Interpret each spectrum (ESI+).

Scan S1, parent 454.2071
179.1066(347) = C11H15O2+
255.1383(375) = C17H19O2+
271.1331(361) = C17H19O3+
281.1181(292)
285.1484(281) = C18H21O3+
299.1274(528)
313.1434(480) = C19H21O4+
317.1372(293)
331.1537(296) = C19H23O5+
341.1386(510) = C20H21O5+
341.1759(353) = C21H25O4+
345.1378(307)
345.1653(289)
355.1567(308)
355.1920(331)
359.1492(649) = C20H23O6+ loss of C2H9NO3
373.1649(531) = C21H25O6+ loss of CH7NO3
377.1574(342)
387.1391(486)
387.1818(286)
391.1753(511) = C21H27O7+ loss of CH5NO2
401.1516(394)
401.2037(435) = C19H31NO8+•
405.1513(679)
419.1657(1000)
419.2102(370)
437.1797(664) = C22H29O9+ loss of NH3
447.3479(350)
Best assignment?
Composition C22H32NO9+; not identified further. Confidence 1.00. Elutes at 6.5 min.

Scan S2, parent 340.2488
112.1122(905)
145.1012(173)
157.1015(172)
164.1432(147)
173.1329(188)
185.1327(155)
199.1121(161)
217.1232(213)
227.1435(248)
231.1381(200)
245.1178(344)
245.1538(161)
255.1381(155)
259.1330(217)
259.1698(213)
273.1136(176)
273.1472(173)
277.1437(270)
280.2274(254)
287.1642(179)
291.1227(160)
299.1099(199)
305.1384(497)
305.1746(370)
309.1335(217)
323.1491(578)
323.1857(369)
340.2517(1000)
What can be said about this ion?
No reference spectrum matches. Formula: undetermined. Mass differences fit C2H4O2 to 280.2274. By mass alone: 164.1432 C11H18N+, 112.1122 C7H14N+. Elutes at 6.8 min.

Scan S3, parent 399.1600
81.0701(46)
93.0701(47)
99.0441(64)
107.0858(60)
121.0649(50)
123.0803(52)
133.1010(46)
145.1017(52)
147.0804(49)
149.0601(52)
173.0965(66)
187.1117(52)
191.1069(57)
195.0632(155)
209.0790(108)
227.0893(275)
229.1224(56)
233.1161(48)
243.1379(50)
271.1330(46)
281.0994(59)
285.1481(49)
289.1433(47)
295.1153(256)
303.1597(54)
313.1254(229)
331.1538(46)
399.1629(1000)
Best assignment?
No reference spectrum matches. Formula: undetermined. By mass alone: 145.1017 C11H13+, 133.1010 C10H13+, 123.0803 C8H11O+, 121.0649 C8H9O+, 107.0858 C8H11+, 99.0441 C5H7O2+, 93.0701 C7H9+, 81.0701 C6H9+. Elutes at 6.9 min.

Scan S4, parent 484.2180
109.0652(385) = C7H9O+
227.1077(317) = C15H15O2+
269.1549(333) = C18H21O2+
283.1330(357)
301.1434(327) = C18H21O4+
311.1279(432)
325.1436(396) = C20H21O4+
329.1389(358)
343.1543(563) = C20H23O5+
353.1389(368) = C21H21O5+
353.1749(354) = C22H25O4+
357.1341(355) = C20H21O6+
357.1707(403) = C21H25O5+
371.1476(601)
371.1867(407) = C22H27O5+
375.1416(382)
389.1602(856) = C21H25O7+ loss of C2H9NO3
399.1380(434)
403.1774(544)
407.1680(376)
417.1495(664)
421.1884(344)
431.1581(489)
431.2109(335)
435.1592(543)
447.3463(480)
449.1759(1000)
467.1905(570) = C23H31O10+ loss of NH3
What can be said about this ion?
Ion C23H34NO10+, likely [M+NH4]+ of C23H30O10; structure open. Confidence 0.94. Elutes at 6.6 min.

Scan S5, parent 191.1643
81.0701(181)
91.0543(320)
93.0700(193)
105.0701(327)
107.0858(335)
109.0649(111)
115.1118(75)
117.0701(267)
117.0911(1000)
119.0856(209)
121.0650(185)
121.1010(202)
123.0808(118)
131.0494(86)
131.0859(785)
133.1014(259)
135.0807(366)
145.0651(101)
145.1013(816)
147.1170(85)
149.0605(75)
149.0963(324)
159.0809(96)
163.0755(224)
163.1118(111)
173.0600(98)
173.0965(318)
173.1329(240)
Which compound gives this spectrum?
Ion C10H23O3+, likely [M+H]+ of C10H22O3; structure open. Elutes at 6.7 min.

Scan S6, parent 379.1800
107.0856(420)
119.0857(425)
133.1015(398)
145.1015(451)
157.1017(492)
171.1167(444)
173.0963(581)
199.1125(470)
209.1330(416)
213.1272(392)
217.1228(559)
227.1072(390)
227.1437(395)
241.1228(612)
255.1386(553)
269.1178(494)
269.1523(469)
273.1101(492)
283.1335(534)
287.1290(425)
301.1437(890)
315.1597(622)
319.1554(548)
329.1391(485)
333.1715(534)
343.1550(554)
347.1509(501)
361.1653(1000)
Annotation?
Likely calcium adduct ion: CaC16H34NO4Cl+. Confidence 0.55. Elutes at 6.7 min.

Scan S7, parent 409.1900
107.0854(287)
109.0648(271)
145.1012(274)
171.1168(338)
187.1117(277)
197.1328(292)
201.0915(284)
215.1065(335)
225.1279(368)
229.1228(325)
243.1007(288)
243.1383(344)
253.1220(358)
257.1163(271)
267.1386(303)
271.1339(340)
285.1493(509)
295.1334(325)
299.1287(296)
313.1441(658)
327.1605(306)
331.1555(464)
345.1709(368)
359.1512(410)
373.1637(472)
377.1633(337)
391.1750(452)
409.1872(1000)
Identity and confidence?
Likely calcium adduct ion: CaC17H36NO5Cl+. Confidence 0.80. Elutes at 6.4 min.

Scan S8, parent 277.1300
87.0442(61) = C4H7O2+
88.0475(26)
105.0184(65) = C3H5O4+
115.0391(25)
129.0184(100) = C5H5O4+
133.0497(166) = C5H9O4+
139.0027(29)
155.0704(109) = C8H11O3+
156.0739(193)
157.0148(29)
157.0498(1000) = C7H9O4+
173.0811(22)
174.0843(39)
203.0914(41) = C9H15O5+ loss of C3H6O2
242.1105(34)
260.1211(130)
Best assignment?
Tentatively Triethyl citrate, CCOC(=O)CC(O)(CC(=O)OCC)C(=O)OCC or a related isomer (C12H20O7, [M+H]+). Confidence 0.60. Elutes at 6.8 min.
Ranked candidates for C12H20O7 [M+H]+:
  Triethyl citrate, CCOC(=O)CC(O)(CC(=O)OCC)C(=O)OCC: 0.20
  something else: 0.80

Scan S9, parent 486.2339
89.0599(227) = C4H9O2+
104.1069(84)
117.0548(1000) = C5H9O3+
133.0863(163) = C6H13O3+
157.0862(174) = C8H13O3+
161.0812(110) = C7H13O4+
184.0732(103) = C9H12O4+•
257.1171(85) = C16H17O3+
295.1319(90)
313.1433(120)
317.1389(100)
327.1594(100) = C20H23O4+
331.1541(105)
341.1387(105) = C20H21O5+
345.1331(92)
355.1543(99) = C21H23O5+
359.1488(102) = C20H23O6+
373.1649(181) = C21H25O6+
387.1862(83)
391.1374(81)
391.1807(139)
401.1602(173) = C22H25O7+ loss of CH11NO3
405.1965(108)
415.1745(97) = C23H27O7+ loss of H9NO3
419.1743(171)
433.1862(142) = C23H29O8+ loss of 2 H2O + NH3
447.3495(99)
451.2025(178)
Identity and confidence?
Ion C23H36NO10+, likely [M+NH4]+ of C23H32O10; structure open. Confidence 0.83. Elutes at 6.6 min.

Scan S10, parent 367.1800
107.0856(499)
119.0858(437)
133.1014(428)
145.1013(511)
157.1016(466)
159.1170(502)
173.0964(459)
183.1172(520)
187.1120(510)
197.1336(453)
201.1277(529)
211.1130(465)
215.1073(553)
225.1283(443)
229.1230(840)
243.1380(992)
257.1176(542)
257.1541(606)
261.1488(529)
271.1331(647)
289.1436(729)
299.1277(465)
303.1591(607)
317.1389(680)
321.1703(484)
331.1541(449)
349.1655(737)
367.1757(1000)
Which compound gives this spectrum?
Likely calcium adduct ion: CaC18H31O5+. Confidence 0.52. Elutes at 6.7 min.

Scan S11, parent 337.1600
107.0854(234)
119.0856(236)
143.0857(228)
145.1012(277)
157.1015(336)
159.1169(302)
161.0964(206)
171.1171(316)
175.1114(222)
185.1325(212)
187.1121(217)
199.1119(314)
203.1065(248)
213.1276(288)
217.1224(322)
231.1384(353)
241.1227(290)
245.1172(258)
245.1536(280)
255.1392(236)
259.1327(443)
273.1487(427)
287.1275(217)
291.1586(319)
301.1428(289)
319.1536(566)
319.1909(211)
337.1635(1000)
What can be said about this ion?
Likely calcium adduct ion: CaC13H31NO4S+. Confidence 0.57. Elutes at 6.4 min.

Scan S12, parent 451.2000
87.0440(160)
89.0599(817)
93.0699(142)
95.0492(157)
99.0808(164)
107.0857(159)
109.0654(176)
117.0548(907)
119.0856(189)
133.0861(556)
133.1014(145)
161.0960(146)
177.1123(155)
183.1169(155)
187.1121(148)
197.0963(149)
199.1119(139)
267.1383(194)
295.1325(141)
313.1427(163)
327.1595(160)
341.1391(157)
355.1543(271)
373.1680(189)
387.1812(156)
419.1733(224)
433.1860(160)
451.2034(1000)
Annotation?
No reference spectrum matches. Candidate ion formulas, none certain: C23H32ClN2O5+ 0.14. Mass differences fit CH4O to 419.1733. By mass alone: 133.1014 C10H13+, 133.0861 C6H13O3+, 119.0856 C9H11+, 117.0548 C5H9O3+, 109.0654 C7H9O+, 107.0857 C8H11+, 99.0808 C6H11O+, 95.0492 C6H7O+, 93.0699 C7H9+, 89.0599 C4H9O2+, 87.0440 C4H7O2+. Elutes at 6.6 min.

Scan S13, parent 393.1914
99.0441(372) = C5H7O2+
119.0857(278) = C9H11+
145.1015(278) = C11H13+
148.1122(271)
171.1168(271) = C13H15+
173.0970(264) = C12H13O+
199.1119(270) = C14H15O+
213.1284(274) = C15H17O+
227.1427(267) = C16H19O+
241.1224(376) = C16H17O2+
255.1392(338) = C17H19O2+
269.1184(276)
269.1536(434) = C18H21O2+
283.1328(321) = C18H19O3+
287.1292(328) = C17H19O4+
287.1609(298)
297.1486(402) = C19H21O3+ loss of C2H8O4
301.1453(389)
315.1228(350) = C18H19O5+ loss of C3H10O2
315.1593(532) = C19H23O4+ loss of C2H6O3
329.1752(329) = C20H25O4+ loss of CH2O2 + H2O
343.1549(380) = C20H23O5+ loss of CH6O2
347.1849(270) = C20H27O5+ loss of CH2O2
357.1703(348) = C21H25O5+ loss of 2 H2O
361.1687(298)
375.1356(278)
375.1830(556)
393.1916(1000) = precursor
Best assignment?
Ion C21H29O7+, likely [M+H]+ of C21H28O7; structure open. Confidence 0.88. Elutes at 6.7 min.

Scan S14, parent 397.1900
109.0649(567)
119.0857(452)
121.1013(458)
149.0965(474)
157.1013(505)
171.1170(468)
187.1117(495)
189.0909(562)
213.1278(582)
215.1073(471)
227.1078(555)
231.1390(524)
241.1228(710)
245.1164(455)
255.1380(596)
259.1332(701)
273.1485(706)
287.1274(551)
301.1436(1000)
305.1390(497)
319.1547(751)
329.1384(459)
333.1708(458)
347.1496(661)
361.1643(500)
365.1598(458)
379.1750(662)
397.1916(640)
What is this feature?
Likely calcium adduct ion: CaC16H36NO5Cl+. Confidence 0.63. Elutes at 6.6 min.

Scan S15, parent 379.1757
119.0858(152) = C9H11+
157.1011(163) = C12H13+
171.1168(182) = C13H15+
199.1120(144) = C14H15O+
213.1266(153) = C15H17O+
227.1059(149) = C15H15O2+
241.0982(987)
241.1222(182) = C16H17O2+
255.1114(207)
255.1385(245) = C17H19O2+
259.1316(148)
269.1535(286) = C18H21O2+
273.1203(204)
273.1494(188) = C17H21O3+
283.1072(1000)
283.1339(175) = C18H19O3+ loss of C2H8O4
287.1338(150)
297.1481(210) = C19H21O3+ loss of CH6O4
301.1432(286) = C18H21O4+ loss of C2H6O3
315.1304(729)
315.1606(177) = C19H23O4+ loss of CH2O2 + H2O
319.1550(155) = C18H23O5+ loss of C2H4O2
329.1386(171) = C19H21O5+ loss of CH6O2
333.1696(236) = C19H25O5+ loss of CH2O2
343.1544(217) = C20H23O5+ loss of 2 H2O
347.1581(505)
361.1639(453) = C20H25O6+ loss of H2O
379.1735(640) = precursor
Annotation?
Ion C20H27O7+, likely [M+H]+ of C20H26O7; structure open. Confidence 0.94. Elutes at 6.4 min.

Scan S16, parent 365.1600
107.0858(245) = C8H11+
145.1017(247) = C11H13+
157.1012(283) = C12H13+
159.1176(249) = C12H15+
171.1171(303) = C13H15+
185.1326(251) = C14H17+
199.1119(368) = C14H15O+
213.1277(267) = C15H17O+
227.1073(263) = C15H15O2+
241.1229(357) = C16H17O2+
245.1166(283) = C15H17O3+
255.1385(246) = C17H19O2+
259.1329(357) = C16H19O3+
269.1187(289)
269.1523(279)
273.1489(255) = C17H21O3+ loss of C2H4O4
287.1331(307)
287.1646(292) = C18H23O3+ loss of CH2O4
301.1437(263) = C18H21O4+ loss of CH2O2 + H2O
301.1796(286)
305.1396(294) = C17H21O5+ loss of C2H4O2
315.1583(254)
319.1543(268) = C18H23O5+ loss of CH2O2
329.1750(366)
333.1339(261) = C18H21O6+ loss of CH4O
347.1489(333) = C19H23O6+ loss of H2O
347.1859(379)
365.1584(1000) = precursor
Best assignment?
Ion C19H25O7+, likely [M+H]+ of C19H24O7; structure open. Confidence 0.83. Elutes at 6.8 min.

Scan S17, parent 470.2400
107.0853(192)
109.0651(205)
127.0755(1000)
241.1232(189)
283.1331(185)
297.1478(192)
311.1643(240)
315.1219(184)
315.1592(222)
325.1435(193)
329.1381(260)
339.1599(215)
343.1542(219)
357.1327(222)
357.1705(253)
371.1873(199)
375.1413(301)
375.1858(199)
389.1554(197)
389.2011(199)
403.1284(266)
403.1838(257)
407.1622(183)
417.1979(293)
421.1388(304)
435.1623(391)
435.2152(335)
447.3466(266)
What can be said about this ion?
Composition C23H36NO9+; not identified further. Elutes at 6.7 min.

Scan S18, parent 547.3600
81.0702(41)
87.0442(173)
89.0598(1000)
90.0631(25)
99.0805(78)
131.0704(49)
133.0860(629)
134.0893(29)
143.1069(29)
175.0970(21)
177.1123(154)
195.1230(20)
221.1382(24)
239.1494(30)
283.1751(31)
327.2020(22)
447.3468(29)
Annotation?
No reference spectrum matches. Formula: undetermined. By mass alone: 133.0860 C6H13O3+, 99.0805 C6H11O+, 89.0598 C4H9O2+, 87.0442 C4H7O2+. Elutes at 6.4 min.

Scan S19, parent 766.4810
81.0701(117) = C6H9+
87.0443(1000) = C4H7O2+
89.0599(1000) = C4H9O2+
99.0442(336) = C5H7O2+
99.0806(259) = C6H11O+
103.0754(51) = C5H11O2+
107.0705(22)
113.0961(23)
117.0548(67) = C5H9O3+
131.0339(23)
131.0705(481) = C6H11O3+
133.0861(672) = C6H13O3+
143.1070(123) = C8H15O2+
175.0968(169) = C8H15O4+
177.1128(170) = C8H17O4+
187.1329(82) = C10H19O3+
195.1225(33)
221.1386(21)
231.1594(22)
447.3464(35)
Best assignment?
Ion C34H72NO17+, likely [M+NH4]+ of C34H68O17; structure open. Confidence 0.90. Elutes at 6.6 min.

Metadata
Source given for the study: environmental samples
Acquired on: Q Exactive
Preparation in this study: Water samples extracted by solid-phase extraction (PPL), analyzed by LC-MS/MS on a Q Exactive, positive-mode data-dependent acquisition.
Setting: coral reef, Moorea
Extract: solid-phase extraction (PPL)
Material: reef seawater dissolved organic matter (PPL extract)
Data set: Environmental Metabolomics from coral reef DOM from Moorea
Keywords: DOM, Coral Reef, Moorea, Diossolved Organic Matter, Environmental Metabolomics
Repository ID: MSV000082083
